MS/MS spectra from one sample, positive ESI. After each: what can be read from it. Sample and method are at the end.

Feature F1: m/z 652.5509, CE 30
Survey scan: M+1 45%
67.0542 (10, C5H7+), 69.0698 (13, C5H9+), 71.0491 (33, C4H7O+), 81.0698 (18, C6H9+), 83.0852 (15, C6H11+), 95.0852 (15, C7H11+), 97.1010 (12, C7H13+), 109.1008 (7, C8H13+), 121.1009 (16, C9H13+), 135.1166 (11, C10H15+), 149.1321 (6, C11H17+), 237.2213 (14, C16H29O+), 381.2982 (100, C23H41O4+), 547.4695 (27, C35H63O4+)
Call: Ion formula probably C39H74NO6+. Retention 1274 s.

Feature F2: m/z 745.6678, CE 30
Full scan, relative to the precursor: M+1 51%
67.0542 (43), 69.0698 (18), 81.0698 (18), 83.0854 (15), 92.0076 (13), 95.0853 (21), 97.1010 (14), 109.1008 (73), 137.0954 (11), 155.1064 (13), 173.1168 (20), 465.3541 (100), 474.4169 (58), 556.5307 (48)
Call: By mass alone: 173.1168 C9H17O3+, 155.1064 C9H15O2+, 137.0954 C9H13O+, 109.1008 C8H13+, 97.1010 C7H13+, 95.0853 C7H11+, 83.0854 C6H11+, 81.0698 C6H9+, 69.0698 C5H9+, 67.0542 C5H7+. Retention 1274 s.

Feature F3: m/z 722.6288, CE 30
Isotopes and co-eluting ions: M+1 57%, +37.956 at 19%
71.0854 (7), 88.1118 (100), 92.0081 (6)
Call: Candidate ion formulas, none certain: C44H84NO6+ (59% of fragment height). By mass alone: 88.1118 C5H14N+, 71.0854 C5H11+. Retention 1274 s.

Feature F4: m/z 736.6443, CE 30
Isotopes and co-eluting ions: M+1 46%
74.0963 (5), 85.1013 (11, C6H13+), 92.0093 (10), 102.1275 (100)
Call: Ion formula probably C45H86NO6+. Confidence 0.65. Retention 1274 s.

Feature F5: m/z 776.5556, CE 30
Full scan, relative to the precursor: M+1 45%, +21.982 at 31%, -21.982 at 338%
67.0541 (16, C5H7+), 69.0332 (18, C4H5O+), 69.0698 (19, C5H9+), 81.0699 (21, C6H9+), 93.0698 (24, C7H9+), 95.0852 (23, C7H11+), 120.9656 (77), 121.1010 (21, C9H13+), 164.0078 (74, C2H8NNaO4P+), 184.0728 (100), 307.2988 (30, C21H39O+), 481.3853 (16), 635.5358 (27), 733.5103 (32, C41H75NaO7P+)
Call: Ion formula probably C43H80NNaO7P+. Confidence 0.77. Retention 1274 s.

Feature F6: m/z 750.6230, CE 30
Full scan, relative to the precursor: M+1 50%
88.1118 (100, C5H14N+), 92.0065 (11), 92.0127 (10), 109.1011 (8, C8H13+), 184.0730 (14, C9H12O4+•), 195.0990 (7), 221.8909 (6), 461.0657 (6), 472.5501 (6), 487.3345 (7), 496.3966 (6, C29H54NO5+), 578.5157 (7), 631.0178 (7), 750.6192 (25, precursor)
Call: Ion formula probably C45H84NO7+. Confidence 0.61. Retention 1275 s.

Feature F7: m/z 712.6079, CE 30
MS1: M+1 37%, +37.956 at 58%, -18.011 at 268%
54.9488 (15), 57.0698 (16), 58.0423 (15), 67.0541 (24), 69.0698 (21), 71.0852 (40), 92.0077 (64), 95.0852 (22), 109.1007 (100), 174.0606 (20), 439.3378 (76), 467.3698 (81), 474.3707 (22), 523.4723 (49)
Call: Ion formula probably C42H82NO7+. Retention 1276 s.

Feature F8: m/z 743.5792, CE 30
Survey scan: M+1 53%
67.0541 (12, C5H7+), 92.0103 (41), 92.0828 (10), 95.0856 (17, C7H11+), 109.1006 (22, C8H13+), 195.0990 (22, C9H16NaO3+), 202.0002 (12), 274.0745 (11), 487.3432 (18), 489.3513 (18), 494.2158 (14), 605.5365 (14), 720.7009 (14), 743.5773 (100, precursor)
Call: Ion formula probably C44H80NaO7+. Retention 1277 s.

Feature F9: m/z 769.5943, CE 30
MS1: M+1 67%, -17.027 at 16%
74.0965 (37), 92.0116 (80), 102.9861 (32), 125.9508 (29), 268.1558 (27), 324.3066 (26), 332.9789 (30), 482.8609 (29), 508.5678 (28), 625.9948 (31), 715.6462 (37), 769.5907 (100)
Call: Ion formula probably C44H83NO7P+. What was isolated is the M+1 isotope of that ion. Retention 1278 s.

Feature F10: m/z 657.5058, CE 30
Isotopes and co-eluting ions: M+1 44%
67.0544 (7, C5H7+), 71.0491 (13, C4H7O+), 81.0699 (9, C6H9+), 92.0066 (10), 92.0123 (8), 95.0852 (11, C7H11+), 97.1017 (8, C7H13+), 109.1014 (9, C8H13+), 237.2212 (8, C16H29O+), 381.2979 (25, C23H41O4+), 403.2803 (28, C23H40NaO4+), 547.4695 (20), 569.4542 (8), 657.5056 (100, precursor)
Call: Ion formula probably C39H70NaO6+. Retention 1278 s.

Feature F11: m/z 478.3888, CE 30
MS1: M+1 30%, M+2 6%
88.1118 (100, C5H14N+)
Call: Ion formula probably C29H52NO4+. Confidence 0.81. Retention 1280 s.

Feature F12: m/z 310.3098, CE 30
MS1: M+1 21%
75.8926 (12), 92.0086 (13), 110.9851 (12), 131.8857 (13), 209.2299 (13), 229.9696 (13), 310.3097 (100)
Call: The ion is C20H40NO+. Possibly formed in the source. Retention 1280 s.

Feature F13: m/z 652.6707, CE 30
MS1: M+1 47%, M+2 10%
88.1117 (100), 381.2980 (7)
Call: Candidate ion formulas, none certain: C41H86N3O2+ (82% of fragment height). By mass alone: 88.1117 C5H14N+. Retention 1281 s.

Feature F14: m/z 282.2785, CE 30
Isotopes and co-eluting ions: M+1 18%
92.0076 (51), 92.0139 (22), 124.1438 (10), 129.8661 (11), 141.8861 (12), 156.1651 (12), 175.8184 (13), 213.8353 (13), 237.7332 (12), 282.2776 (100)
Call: Ion formula probably C18H36NO+. Possibly formed in the source. Retention 1281 s.

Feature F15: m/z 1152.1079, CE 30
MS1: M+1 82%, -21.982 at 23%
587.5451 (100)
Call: The ion is C72H144N4NaO4+. Another ion of the same compound would help confirm this. Some main peaks are unassigned, so the spectrum may be mixed. Retention 1281 s.

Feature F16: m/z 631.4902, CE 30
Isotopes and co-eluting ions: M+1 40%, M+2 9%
57.0700 (9, C4H9+), 81.0698 (9, C6H9+), 83.0854 (9, C6H11+), 92.0123 (12), 95.0855 (14, C7H11+), 97.1011 (10, C7H13+), 143.8224 (7), 148.8876 (6), 353.2664 (14), 375.2516 (10), 377.2664 (11), 549.4842 (17, C33H66NaO4+), 571.4687 (14, C35H64NaO4+), 631.4905 (100, precursor)
Call: Ion formula probably C37H68NaO6+. Retention 1282 s.

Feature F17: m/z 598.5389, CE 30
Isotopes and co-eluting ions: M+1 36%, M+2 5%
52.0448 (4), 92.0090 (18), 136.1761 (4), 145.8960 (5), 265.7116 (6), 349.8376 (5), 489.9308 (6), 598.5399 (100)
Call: The ion is C36H72NO5+. This scan alone may not settle the call. Retention 1282 s.

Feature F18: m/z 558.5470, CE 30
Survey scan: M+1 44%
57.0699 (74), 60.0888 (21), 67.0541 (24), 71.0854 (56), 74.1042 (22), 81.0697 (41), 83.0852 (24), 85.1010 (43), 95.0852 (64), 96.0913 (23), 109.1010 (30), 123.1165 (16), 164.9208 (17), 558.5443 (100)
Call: Candidate ion formulas, none certain: C34H72NO4+ (72% of fragment height). By mass alone: 123.1165 C9H15+, 109.1010 C8H13+, 95.0852 C7H11+, 85.1010 C6H13+, 83.0852 C6H11+, 81.0697 C6H9+, 71.0854 C5H11+, 67.0541 C5H7+, 57.0699 C4H9+. Retention 1282 s.

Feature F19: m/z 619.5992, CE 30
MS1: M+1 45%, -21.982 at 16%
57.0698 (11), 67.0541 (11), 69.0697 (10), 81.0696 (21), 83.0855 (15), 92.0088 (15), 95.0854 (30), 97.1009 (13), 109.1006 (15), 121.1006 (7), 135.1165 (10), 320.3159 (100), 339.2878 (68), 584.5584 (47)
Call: By mass alone: 135.1165 C10H15+, 121.1006 C9H13+, 109.1006 C8H13+, 97.1009 C7H13+, 95.0854 C7H11+, 83.0855 C6H11+, 81.0696 C6H9+, 69.0697 C5H9+, 67.0541 C5H7+, 57.0698 C4H9+. Retention 1283 s.

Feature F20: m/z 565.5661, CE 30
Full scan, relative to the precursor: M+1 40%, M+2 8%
281.2948 (24, C18H37N2+), 282.2777 (92, C18H36NO+), 299.3057 (20, C18H39N2O+), 309.3258 (24, C20H41N2+), 310.3094 (100, C20H40NO+), 327.3374 (19)
Call: [M+H]+ of C36H72N2O2; a weak lead is N-[2-(hexadecanoylamino)ethyl]octadecanamide, CCCCCCCCCCCCCCCCCC(=O)NCCNC(=O)CCCCCCCCCCCCCCC or something close to it. Class: Fatty Acyls. Confidence 0.64. Retention 1283 s.
Structure candidates for C36H72N2O2 [M+H]+, most likely first: N-[2-(hexadecanoylamino)ethyl]octadecanamide, CCCCCCCCCCCCCCCCCC(=O)NCCNC(=O)CCCCCCCCCCCCCCC (0.64); something else (0.36)

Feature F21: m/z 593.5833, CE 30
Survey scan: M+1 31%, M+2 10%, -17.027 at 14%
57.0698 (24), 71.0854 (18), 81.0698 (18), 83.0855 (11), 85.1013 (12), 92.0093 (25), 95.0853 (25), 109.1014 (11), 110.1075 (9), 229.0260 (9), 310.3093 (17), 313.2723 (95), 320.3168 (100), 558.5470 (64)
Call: By mass alone: 109.1014 C8H13+, 95.0853 C7H11+, 85.1013 C6H13+, 83.0855 C6H11+, 81.0698 C6H9+, 71.0854 C5H11+, 57.0698 C4H9+. Retention 1284 s.

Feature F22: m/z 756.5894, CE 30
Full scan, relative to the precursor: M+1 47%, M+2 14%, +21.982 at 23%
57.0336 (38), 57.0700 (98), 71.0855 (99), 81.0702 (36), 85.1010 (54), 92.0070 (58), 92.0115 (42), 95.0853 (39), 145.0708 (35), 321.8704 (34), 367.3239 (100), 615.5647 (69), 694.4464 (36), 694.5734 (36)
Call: Ion formula probably C43H83NO7P+. Retention 1284 s.

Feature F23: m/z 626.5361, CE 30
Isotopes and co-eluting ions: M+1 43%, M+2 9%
57.0699 (22, C4H9+), 69.0697 (16, C5H9+), 71.0855 (15, C5H11+), 81.0697 (27, C6H9+), 83.0852 (20, C6H11+), 85.1009 (14, C6H13+), 95.0852 (30, C7H11+), 97.1008 (16, C7H13+), 109.1008 (18, C8H13+), 121.1007 (16, C9H13+), 237.2209 (16, C16H29O+), 353.2667 (100, C21H37O4+), 355.2836 (80, C21H39O4+), 549.4868 (29, C35H65O4+)
Call: Ion formula probably C37H72NO6+. Retention 1284 s.

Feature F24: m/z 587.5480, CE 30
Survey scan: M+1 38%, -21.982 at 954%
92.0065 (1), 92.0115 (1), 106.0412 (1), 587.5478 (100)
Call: The ion is C36H72N2NaO2+. Another ion of the same compound would help confirm this. Retention 1285 s.

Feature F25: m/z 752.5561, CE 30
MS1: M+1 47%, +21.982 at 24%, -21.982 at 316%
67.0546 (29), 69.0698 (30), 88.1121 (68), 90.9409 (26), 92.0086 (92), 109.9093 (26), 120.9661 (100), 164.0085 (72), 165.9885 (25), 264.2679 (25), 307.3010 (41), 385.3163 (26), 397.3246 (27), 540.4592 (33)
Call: Ion formula probably C41H80NNaO7P+. This scan alone may not settle the call. Retention 1285 s.

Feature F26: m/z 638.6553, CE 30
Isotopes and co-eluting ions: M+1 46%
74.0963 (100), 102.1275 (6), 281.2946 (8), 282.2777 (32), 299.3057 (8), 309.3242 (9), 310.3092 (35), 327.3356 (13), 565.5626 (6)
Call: Candidate ion formulas, none certain: C40H84N3O2+ (73% of fragment height). Under C40H84N3O2+: fragments: 327.3356 C20H43N2O+, 310.3092 C20H40NO+, 299.3057 C18H39N2O+, 282.2777 C18H36NO+, 281.2946 C18H37N2+, 102.1275 C6H16N+, 74.0963 C4H12N+. Retention 1286 s.

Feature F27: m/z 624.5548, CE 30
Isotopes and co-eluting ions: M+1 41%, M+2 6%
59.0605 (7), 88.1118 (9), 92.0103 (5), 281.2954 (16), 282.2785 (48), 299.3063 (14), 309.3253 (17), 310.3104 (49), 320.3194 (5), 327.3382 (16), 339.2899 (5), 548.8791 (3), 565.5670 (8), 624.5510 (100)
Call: By mass alone: 88.1118 C5H14N+, 59.0605 C2H7N2+. Retention 1286 s.

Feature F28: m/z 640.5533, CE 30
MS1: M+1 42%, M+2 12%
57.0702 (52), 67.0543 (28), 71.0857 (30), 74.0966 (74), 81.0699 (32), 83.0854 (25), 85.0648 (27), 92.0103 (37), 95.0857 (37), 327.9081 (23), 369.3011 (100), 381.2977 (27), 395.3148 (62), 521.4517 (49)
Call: By mass alone: 95.0857 C7H11+, 85.0648 C5H9O+, 83.0854 C6H11+, 81.0699 C6H9+, 74.0966 C4H12N+, 71.0857 C5H11+, 67.0543 C5H7+, 57.0702 C4H9+. Retention 1288 s.

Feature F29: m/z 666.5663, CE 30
60.0809 (4), 102.1275 (100), 395.3153 (9, C24H43O4+)
Call: The ion is C40H76NO6+. Class: Glycerolipids. This scan alone may not settle the call. Confidence 0.96. The spectrum may be mixed. Retention 1289 s.

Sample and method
Sample origin: Mus musculus
MS platform: Thermo Q Exactive Orbitrap
This injection: cobalamin: 500 nM; dose: 100 uM; genotype: Bckdha knockout; material: differentiated adipocytes (cultured cells); treatment: iso-FA 16:0[D7] tracer; strain: 3T3-L1; time: 96 h
Title: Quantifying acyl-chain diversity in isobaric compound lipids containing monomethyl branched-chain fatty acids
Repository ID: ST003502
